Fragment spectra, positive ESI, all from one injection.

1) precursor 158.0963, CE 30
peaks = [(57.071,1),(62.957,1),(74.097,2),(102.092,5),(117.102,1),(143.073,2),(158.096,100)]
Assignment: Tentative composition C11H12N+. A better scan would help confirm this. tR 11.9 min.

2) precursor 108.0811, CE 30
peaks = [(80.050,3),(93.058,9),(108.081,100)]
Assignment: C7H10N+; most likely C7H9N as [M+H]+. No structure assigned. tR 12.0 min.
Assigned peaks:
- 80.050 C5H6N+ loss of C2H4
- 93.058 C6H7N+•
- 108.081 precursor
Chance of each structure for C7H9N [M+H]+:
- 28% 3-ethylpyridine, CCc1cccnc1
- 9% 4-Methylaniline, Cc1ccc(N)cc1
- 4% 4-ethylpyridine, CCc1ccncc1
- 4% N-Methylaniline, CNc1ccccc1
- 55% none of these

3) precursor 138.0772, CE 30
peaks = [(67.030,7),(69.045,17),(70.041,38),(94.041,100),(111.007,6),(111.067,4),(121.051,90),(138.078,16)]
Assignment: C5H8N5+; most likely C5H7N5 as [M+H]+. No structure assigned. The spectrum may be mixed. tR 12.0 min.
Assigned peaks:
- 67.030 C3H3N2+ loss of C2H5N3
- 69.045 C3H5N2+ loss of C2H3N3
- 94.041 C4H4N3+ loss of CH4N2
- 121.051 C5H5N4+ loss of NH3
- 138.078 precursor

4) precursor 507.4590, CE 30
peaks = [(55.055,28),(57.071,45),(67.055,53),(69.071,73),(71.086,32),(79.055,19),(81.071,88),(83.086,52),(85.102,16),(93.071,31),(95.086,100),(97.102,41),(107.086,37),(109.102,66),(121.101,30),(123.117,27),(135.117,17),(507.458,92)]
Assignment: By mass alone: 135.117 C10H15+, 123.117 C9H15+, 121.101 C9H13+, 109.102 C8H13+, 107.086 C8H11+, 97.102 C7H13+, 95.086 C7H11+, 93.071 C7H9+, 85.102 C6H13+, 83.086 C6H11+, 81.071 C6H9+, 79.055 C6H7+, 71.086 C5H11+, 69.071 C5H9+, 67.055 C5H7+, 57.071 C4H9+, 55.055 C4H7+. Candidate ion formulas, none certain: C33H63OS+, score 0.42. tR 12.0 min.

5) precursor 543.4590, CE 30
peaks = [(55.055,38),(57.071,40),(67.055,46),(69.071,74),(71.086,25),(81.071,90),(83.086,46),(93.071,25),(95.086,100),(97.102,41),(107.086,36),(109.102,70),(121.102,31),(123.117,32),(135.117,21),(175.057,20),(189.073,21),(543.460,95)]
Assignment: By mass alone: 135.117 C10H15+, 123.117 C9H15+, 121.102 C9H13+, 109.102 C8H13+, 107.086 C8H11+, 97.102 C7H13+, 95.086 C7H11+, 93.071 C7H9+, 83.086 C6H11+, 81.071 C6H9+, 71.086 C5H11+, 69.071 C5H9+, 67.055 C5H7+, 57.071 C4H9+, 55.055 C4H7+. tR 12.0 min.

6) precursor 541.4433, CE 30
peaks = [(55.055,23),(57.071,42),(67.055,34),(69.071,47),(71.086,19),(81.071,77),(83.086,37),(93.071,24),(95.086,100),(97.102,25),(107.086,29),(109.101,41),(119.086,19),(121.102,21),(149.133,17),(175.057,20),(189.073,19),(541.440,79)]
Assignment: By mass alone: 149.133 C11H17+, 121.102 C9H13+, 119.086 C9H11+, 109.101 C8H13+, 107.086 C8H11+, 97.102 C7H13+, 95.086 C7H11+, 93.071 C7H9+, 83.086 C6H11+, 81.071 C6H9+, 71.086 C5H11+, 69.071 C5H9+, 67.055 C5H7+, 57.071 C4H9+, 55.055 C4H7+. tR 12.0 min.

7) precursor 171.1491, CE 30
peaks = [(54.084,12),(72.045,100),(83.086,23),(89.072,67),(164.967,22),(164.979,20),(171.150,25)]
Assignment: C9H19N2O+; most likely C9H18N2O as [M+H]+. No structure assigned. tR 12.0 min.
Assigned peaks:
- 72.045 C3H6NO+ loss of C6H13N
- 83.086 C6H11+ loss of C3H8N2O
- 89.072 C3H9N2O+ loss of C6H10
- 171.150 precursor
Chance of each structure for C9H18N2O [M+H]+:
- 14% 3-Cyclohexyl-1,1-dimethylurea, CN(C)C(=O)NC1CCCCC1
- 86% none of these

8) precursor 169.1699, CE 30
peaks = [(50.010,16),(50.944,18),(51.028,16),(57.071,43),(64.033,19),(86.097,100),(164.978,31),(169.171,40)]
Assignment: C10H21N2+; most likely C10H20N2 as [M+H]+. No structure assigned. A better scan would help confirm this. tR 12.0 min.
Assigned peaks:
- 57.071 C4H9+ loss of C6H12N2
- 86.097 C5H12N+ loss of C5H9N
- 169.171 precursor
Chance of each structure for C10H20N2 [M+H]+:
- 24% 4-Piperidinopiperidine, C1CCN(C2CCNCC2)CC1
- 3% 3-amino-5-methyl-2-propan-2-ylhexanenitrile, CC(C)CC(N)C(C#N)C(C)C
- 3% 2-[butyl(methyl)amino]-3-methylbutanenitrile, CCCCN(C)C(C#N)C(C)C
- 70% none of these

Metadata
Sample origin: Homo sapiens
Mass spectrometer: Thermo Q Exactive Orbitrap
Material: cultured cells
Treatment: normoxia (control)
Time: 24 h
Method: positive mode, reversed phase
Strain: T24 bladder cancer cell line
Sample: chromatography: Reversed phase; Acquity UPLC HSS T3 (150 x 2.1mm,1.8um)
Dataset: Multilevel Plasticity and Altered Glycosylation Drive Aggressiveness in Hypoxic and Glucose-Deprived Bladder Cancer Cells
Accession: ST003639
